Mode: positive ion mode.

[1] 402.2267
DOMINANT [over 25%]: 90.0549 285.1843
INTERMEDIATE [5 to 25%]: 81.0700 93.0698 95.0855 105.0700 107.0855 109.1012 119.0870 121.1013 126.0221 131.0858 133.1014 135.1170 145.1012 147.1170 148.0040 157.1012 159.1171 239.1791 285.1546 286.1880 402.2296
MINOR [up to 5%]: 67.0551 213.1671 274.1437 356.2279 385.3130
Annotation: Best ion formula, uncertain: C23H32NO5+. Observed at 4.3 min.
Candidates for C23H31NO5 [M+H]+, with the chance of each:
CC(NC(=O)C(C)c1ccc2c(c1)CCC1C(C)(C(=O)O)CCCC21C)C(=O)O (in silico), p=0.12
not listed, p=0.88
Peak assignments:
402.2296: C23H32NO5+ (precursor)
285.1843: C19H25O2+ (C4H7NO3 lost)
274.1437: C16H20NO3+ (C7H12O2 lost)
239.1791: C18H23+ (C5H9NO5 lost)
159.1171: C12H15+
157.1012: C12H13+
147.1170: C11H15+
145.1012: C11H13+
135.1170: C10H15+
133.1014: C10H13+
131.0858: C10H11+
121.1013: C9H13+
109.1012: C8H13+
107.0855: C8H11+
105.0700: C8H9+
95.0855: C7H11+
93.0698: C7H9+
90.0549: C3H8NO2+
81.0700: C6H9+
67.0551: C5H7+

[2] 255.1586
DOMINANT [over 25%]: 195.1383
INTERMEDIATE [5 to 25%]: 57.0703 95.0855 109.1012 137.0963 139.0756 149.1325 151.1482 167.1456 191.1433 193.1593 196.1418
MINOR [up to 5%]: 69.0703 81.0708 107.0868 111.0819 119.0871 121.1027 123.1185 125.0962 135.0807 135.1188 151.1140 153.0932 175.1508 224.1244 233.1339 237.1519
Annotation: Likely formula C14H22O4 ([M+H]+, ion C14H23O4+). Observed at 4.3 min.
Peak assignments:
195.1383: C12H19O2+ (C2H4O2 lost)
193.1593: C13H21O+ (CH2O3 lost)
191.1433: C13H19O+ (CH2O2 + H2O lost)
151.1482: C11H19+ (C3H4O4 lost)
149.1325: C11H17+ (C3H6O4 lost)
139.0756: C8H11O2+ (C6H12O2 lost)
137.0963: C9H13O+ (C5H10O3 lost)
135.0807: C9H11O+ (C5H12O3 lost)
125.0962: C8H13O+ (C6H10O3 lost)
109.1012: C8H13+ (C6H10O4 lost)
95.0855: C7H11+ (C7H12O4 lost)
57.0703: C4H9+ (C10H14O4 lost)

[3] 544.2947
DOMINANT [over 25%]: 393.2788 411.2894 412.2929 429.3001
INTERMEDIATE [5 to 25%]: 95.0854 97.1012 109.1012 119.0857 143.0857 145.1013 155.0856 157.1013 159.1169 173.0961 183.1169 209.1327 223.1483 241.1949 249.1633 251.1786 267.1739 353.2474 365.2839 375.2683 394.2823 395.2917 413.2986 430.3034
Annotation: Ion formula C27H46NO8S+; adduct and structure open. Observed at 4.3 min.

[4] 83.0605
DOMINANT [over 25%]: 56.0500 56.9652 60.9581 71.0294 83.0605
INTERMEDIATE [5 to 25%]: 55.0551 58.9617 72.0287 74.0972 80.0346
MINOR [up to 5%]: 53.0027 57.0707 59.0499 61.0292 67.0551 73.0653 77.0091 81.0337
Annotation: Ion formula C4H7N2+; adduct and structure open. This scan alone may not settle the call. Much of the strong signal is not assigned to this ion. Observed at 4.3 min.

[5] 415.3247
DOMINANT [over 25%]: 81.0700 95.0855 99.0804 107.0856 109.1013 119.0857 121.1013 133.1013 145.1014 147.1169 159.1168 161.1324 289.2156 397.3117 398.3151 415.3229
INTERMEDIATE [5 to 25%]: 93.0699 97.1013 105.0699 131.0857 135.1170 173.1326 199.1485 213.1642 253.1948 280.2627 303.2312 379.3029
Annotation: Mass differences fit 2 H2O to 379.3029. Low-mass fragments fit 173.1326 C13H17+, 161.1324 C12H17+, 159.1168 C12H15+, 147.1169 C11H15+, 145.1014 C11H13+, 135.1170 C10H15+, 133.1013 C10H13+, 131.0857 C10H11+, 121.1013 C9H13+, 119.0857 C9H11+, 109.1013 C8H13+, 107.0856 C8H11+, 105.0699 C8H9+, 97.1013 C7H13+, 95.0855 C7H11+, 93.0699 C7H9+, 81.0700 C6H9+. Tentative formulas, best first: C24H47O3S+, score 0.24. Observed at 4.3 min.

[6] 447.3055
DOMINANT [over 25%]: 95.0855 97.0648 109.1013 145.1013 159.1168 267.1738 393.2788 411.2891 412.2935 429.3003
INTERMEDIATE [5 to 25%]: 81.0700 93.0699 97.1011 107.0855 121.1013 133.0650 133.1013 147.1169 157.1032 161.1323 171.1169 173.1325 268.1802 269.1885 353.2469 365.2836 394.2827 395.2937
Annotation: Low-mass fragments fit 173.1325 C13H17+, 171.1169 C13H15+, 161.1323 C12H17+, 159.1168 C12H15+, 147.1169 C11H15+, 145.1013 C11H13+, 133.1013 C10H13+, 121.1013 C9H13+, 109.1013 C8H13+, 107.0855 C8H11+, 97.1011 C7H13+, 95.0855 C7H11+, 93.0699 C7H9+, 81.0700 C6H9+. Observed at 4.3 min.

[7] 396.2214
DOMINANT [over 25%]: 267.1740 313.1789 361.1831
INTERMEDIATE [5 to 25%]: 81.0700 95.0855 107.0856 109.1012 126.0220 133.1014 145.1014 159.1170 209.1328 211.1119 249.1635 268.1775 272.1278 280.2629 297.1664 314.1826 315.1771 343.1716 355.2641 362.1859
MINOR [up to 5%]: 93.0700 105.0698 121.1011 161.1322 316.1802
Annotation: Best ion formula, uncertain: C21H34NO4S+. Observed at 4.3 min.
Peak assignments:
361.1831: C21H29O3S+ (H2O + NH3 lost)
343.1716: C21H27O2S+ (2 H2O + NH3 lost)
315.1771: C20H27OS+ (CH7NO3 lost)
313.1789: C20H25O3+ (CH9NOS lost)
297.1664: C20H25S+ (CH9NO4 lost)
280.2629: C18H34NO+ (C3O3S lost)
267.1740: C19H23O+ (C2H11NO3S lost)
249.1635: C19H21+ (C2H13NO4S lost)
211.1119: C15H15O+ (C6H19NO3S lost)
209.1328: C16H17+ (C5H17NO4S lost)
161.1322: C12H17+
159.1170: C12H15+
145.1014: C11H13+
133.1014: C10H13+
121.1011: C9H13+
109.1012: C8H13+
107.0856: C8H11+
105.0698: C8H9+
95.0855: C7H11+
93.0700: C7H9+
81.0700: C6H9+

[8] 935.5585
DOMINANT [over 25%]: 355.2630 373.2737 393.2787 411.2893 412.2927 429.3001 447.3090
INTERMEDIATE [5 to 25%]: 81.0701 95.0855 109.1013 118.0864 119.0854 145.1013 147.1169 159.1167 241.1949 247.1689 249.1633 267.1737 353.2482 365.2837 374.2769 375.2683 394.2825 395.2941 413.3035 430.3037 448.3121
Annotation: Low-mass fragments fit 159.1167 C12H15+, 147.1169 C11H15+, 145.1013 C11H13+, 119.0854 C9H11+, 118.0864 C5H12NO2+, 109.1013 C8H13+, 95.0855 C7H11+, 81.0701 C6H9+. Observed at 4.3 min.

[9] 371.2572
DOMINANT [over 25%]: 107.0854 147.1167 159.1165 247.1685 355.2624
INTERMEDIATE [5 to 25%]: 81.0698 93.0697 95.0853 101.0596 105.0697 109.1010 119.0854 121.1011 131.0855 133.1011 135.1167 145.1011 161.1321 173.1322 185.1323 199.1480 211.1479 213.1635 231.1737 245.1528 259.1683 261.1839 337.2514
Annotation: Ion formula C24H35O3+; adduct and structure open. Likely class: Steroids and steroid derivatives. Observed at 4.4 min.
Peak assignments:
261.1839: C17H25O2+ (C7H10O lost)
259.1683: C17H23O2+ (C7H12O lost)
247.1685: C16H23O2+ (C8H12O lost)
245.1528: C16H21O2+ (C8H14O lost)
231.1737: C16H23O+ (C8H12O2 lost)
213.1635: C16H21+ (C8H14O3 lost)
211.1479: C16H19+ (C8H16O3 lost)
199.1480: C15H19+ (C9H16O3 lost)
185.1323: C14H17+ (C10H18O3 lost)
173.1322: C13H17+ (C11H18O3 lost)
161.1321: C12H17+
159.1165: C12H15+
147.1167: C11H15+
145.1011: C11H13+
135.1167: C10H15+
133.1011: C10H13+
131.0855: C10H11+
121.1011: C9H13+
119.0854: C9H11+
109.1010: C8H13+
107.0854: C8H11+
105.0697: C8H9+
101.0596: C5H9O2+
95.0853: C7H11+
93.0697: C7H9+
81.0698: C6H9+

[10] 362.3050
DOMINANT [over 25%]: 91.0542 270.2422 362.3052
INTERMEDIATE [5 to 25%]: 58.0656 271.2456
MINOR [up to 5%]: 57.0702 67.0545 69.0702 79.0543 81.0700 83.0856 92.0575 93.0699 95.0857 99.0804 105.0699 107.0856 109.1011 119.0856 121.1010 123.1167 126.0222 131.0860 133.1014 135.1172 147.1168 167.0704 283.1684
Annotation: Likely C[N+](C)(CCCCCCCCCCCCCC(=O)O)Cc1ccccc1 or a close isomer (C23H40NO2, [M]+). Likely class: Benzene and substituted derivatives. Observed at 4.4 min.
Candidates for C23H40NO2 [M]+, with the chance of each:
C[N+](C)(CCCCCCCCCCCCCC(=O)O)Cc1ccccc1, p=0.75
not listed, p=0.25
Peak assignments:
362.3052: C23H40NO2+ (precursor)
270.2422: C16H32NO2+ (C7H8 lost)
95.0857: C7H11+
91.0542: C7H7+
81.0700: C6H9+
58.0656: C3H8N+

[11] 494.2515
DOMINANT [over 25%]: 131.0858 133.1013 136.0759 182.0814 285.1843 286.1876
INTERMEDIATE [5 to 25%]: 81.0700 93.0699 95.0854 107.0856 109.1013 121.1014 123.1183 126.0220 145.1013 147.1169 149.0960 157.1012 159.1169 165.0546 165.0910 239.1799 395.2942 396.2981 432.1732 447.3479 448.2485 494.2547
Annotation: Likely formula C29H35NO6 ([M+H]+, ion C29H36NO6+). Observed at 4.4 min.
Peak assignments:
494.2547: C29H36NO6+ (precursor)
448.2485: C28H34NO4+ (CH2O2 lost)
285.1843: C19H25O2+
239.1799: C18H23+
182.0814: C9H12NO3+
165.0910: C10H13O2+
165.0546: C9H9O3+
159.1169: C12H15+
157.1012: C12H13+
149.0960: C10H13O+
147.1169: C11H15+
145.1013: C11H13+
136.0759: C8H10NO+
133.1013: C10H13+
131.0858: C10H11+
121.1014: C9H13+
109.1013: C8H13+
107.0856: C8H11+
95.0854: C7H11+
93.0699: C7H9+
81.0700: C6H9+

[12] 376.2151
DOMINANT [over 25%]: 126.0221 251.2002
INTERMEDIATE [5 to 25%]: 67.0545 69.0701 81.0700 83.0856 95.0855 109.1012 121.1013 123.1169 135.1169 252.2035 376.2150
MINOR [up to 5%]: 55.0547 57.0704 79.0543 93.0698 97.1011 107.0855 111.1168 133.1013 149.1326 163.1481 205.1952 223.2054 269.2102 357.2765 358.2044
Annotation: A weak lead: FA 16:2;O amide of taurine, C18H33NO5S, [M+H]+. Observed at 4.4 min.
Peak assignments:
376.2150: C18H34NO5S+ (precursor)
251.2002: C16H27O2+ (C2H7NO3S lost)
223.2054: C15H27O+ (C3H7NO4S lost)
135.1169: C10H15+
126.0221: C2H8NO3S+
123.1169: C9H15+
121.1013: C9H13+
109.1012: C8H13+
107.0855: C8H11+
97.1011: C7H13+
95.0855: C7H11+
83.0856: C6H11+
81.0700: C6H9+
69.0701: C5H9+
67.0545: C5H7+

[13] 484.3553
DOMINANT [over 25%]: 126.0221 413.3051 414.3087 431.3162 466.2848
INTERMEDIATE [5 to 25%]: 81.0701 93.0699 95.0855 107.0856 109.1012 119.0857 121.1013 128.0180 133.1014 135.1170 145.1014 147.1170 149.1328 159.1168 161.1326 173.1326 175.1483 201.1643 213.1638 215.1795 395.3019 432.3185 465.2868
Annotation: Low-mass fragments fit 173.1326 C13H17+, 161.1326 C12H17+, 159.1168 C12H15+, 149.1328 C11H17+, 147.1170 C11H15+, 145.1014 C11H13+, 135.1170 C10H15+, 133.1014 C10H13+, 121.1013 C9H13+, 119.0857 C9H11+, 109.1012 C8H13+, 107.0856 C8H11+, 95.0855 C7H11+, 93.0699 C7H9+, 81.0701 C6H9+. Observed at 4.4 min.

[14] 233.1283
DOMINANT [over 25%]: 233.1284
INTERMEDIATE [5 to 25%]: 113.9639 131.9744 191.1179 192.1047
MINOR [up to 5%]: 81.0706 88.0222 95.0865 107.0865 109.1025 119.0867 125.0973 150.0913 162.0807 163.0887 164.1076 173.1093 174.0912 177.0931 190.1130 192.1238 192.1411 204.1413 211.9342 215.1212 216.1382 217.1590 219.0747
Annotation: Ion formula C13H17N2O2+; adduct and structure open. Observed at 4.4 min.

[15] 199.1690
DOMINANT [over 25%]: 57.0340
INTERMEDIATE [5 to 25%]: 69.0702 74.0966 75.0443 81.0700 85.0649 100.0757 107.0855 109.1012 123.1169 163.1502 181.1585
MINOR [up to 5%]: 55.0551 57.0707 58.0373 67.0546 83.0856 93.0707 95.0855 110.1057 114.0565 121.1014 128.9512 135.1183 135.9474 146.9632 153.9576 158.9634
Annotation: Likely formula C12H22O2 ([M+H]+, ion C12H23O2+). Observed at 4.4 min.
Peak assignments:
181.1585: C12H21O+ (H2O lost)
123.1169: C9H15+ (C3H8O2 lost)
121.1014: C9H13+ (C3H10O2 lost)
109.1012: C8H13+ (C4H10O2 lost)
107.0855: C8H11+ (C4H12O2 lost)
85.0649: C5H9O+ (C7H14O lost)
83.0856: C6H11+ (C6H12O2 lost)
81.0700: C6H9+ (C6H14O2 lost)
75.0443: C3H7O2+ (C9H16 lost)
69.0702: C5H9+ (C7H14O2 lost)
67.0546: C5H7+ (C7H16O2 lost)
57.0340: C3H5O+ (C9H18O lost)

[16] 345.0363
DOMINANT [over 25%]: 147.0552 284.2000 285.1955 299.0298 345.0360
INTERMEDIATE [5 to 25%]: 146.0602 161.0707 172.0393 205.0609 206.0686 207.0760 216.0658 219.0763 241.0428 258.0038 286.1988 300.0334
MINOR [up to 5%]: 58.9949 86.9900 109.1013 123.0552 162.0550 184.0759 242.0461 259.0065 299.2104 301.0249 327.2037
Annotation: Reads as calcium adduct ion (CaC12H14N2O6Na+). Observed at 4.4 min.

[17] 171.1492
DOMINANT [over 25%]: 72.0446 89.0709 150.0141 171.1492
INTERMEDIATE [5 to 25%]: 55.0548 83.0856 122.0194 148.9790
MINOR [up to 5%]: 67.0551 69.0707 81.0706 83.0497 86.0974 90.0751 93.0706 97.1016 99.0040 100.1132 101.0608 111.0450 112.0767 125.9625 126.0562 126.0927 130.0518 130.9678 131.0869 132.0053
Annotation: Tentatively 3-Cyclohexyl-1,1-dimethylurea, CN(C)C(=O)NC1CCCCC1 (C9H18N2O, [M+H]+). Likely class: Organic carbonic acids and derivatives. Observed at 4.5 min.
Candidates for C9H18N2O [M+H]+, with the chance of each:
3-Cyclohexyl-1,1-dimethylurea, CN(C)C(=O)NC1CCCCC1, p=0.63
not listed, p=0.37
Peak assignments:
171.1492: C9H19N2O+ (precursor)
89.0709: C3H9N2O+ (C6H10 lost)
83.0856: C6H11+ (C3H8N2O lost)
72.0446: C3H6NO+ (C6H13N lost)
69.0707: C5H9+ (C4H10N2O lost)
55.0548: C4H7+ (C5H12N2O lost)

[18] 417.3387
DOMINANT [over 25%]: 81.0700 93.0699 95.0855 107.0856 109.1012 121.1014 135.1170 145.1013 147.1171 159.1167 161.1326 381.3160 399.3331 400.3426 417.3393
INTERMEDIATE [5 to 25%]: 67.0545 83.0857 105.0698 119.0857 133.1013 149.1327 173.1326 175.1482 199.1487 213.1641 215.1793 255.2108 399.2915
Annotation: Ion formula C27H45O3+; adduct and structure open. Observed at 4.5 min.
Candidates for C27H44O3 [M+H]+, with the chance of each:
Secalciferol, C=C1CCC(O)CC1=CC=C1CCCC2(C)C1CCC2C(C)CCC(O)C(C)(C)O, p=0.20
C=C1CCC(O)CC1=CC=C1CCCC2(C)C1CCC2C(C)CCCC(C)(O)CO, p=0.08
Calcitriol, C=C1C(=CC=C2CCCC3(C)C2CCC3C(C)CCCC(C)(C)O)CC(O)CC1O, p=0.05
not listed, p=0.67
Peak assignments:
417.3393: C27H45O3+ (precursor)
381.3160: C27H41O+ (2 H2O lost)
255.2108: C19H27+ (C8H18O3 lost)
215.1793: C16H23+
213.1641: C16H21+
199.1487: C15H19+
175.1482: C13H19+
173.1326: C13H17+
161.1326: C12H17+
159.1167: C12H15+
149.1327: C11H17+
147.1171: C11H15+
145.1013: C11H13+
135.1170: C10H15+
133.1013: C10H13+
121.1014: C9H13+
119.0857: C9H11+
109.1012: C8H13+
107.0856: C8H11+
105.0698: C8H9+
95.0855: C7H11+
93.0699: C7H9+
83.0857: C6H11+
81.0700: C6H9+
67.0545: C5H7+

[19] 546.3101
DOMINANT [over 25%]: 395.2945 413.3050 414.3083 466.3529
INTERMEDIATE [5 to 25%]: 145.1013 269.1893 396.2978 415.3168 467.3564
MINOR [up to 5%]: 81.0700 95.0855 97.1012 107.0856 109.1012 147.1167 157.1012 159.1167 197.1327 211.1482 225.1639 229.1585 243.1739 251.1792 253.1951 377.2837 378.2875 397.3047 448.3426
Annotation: Best ion formula, uncertain: C27H48NO8S+. This scan alone may not settle the call. Observed at 4.5 min.

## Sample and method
Species: Mus musculus
Acquired on: Q-Exactive
Preparation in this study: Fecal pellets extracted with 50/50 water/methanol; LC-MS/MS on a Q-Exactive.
Time: collection 2
Latitude and longitude as deposited: 32.84 N, 117.26 W
Genotype: LDLR knockout
Extract: 50/50 water/methanol
Medium: high-fat diet
Material: feces
Treatment: room air control
Setting: On counter
Cage: 7
Dose: 6 weeks
Project: Mouse Fecal Metabolites
Repository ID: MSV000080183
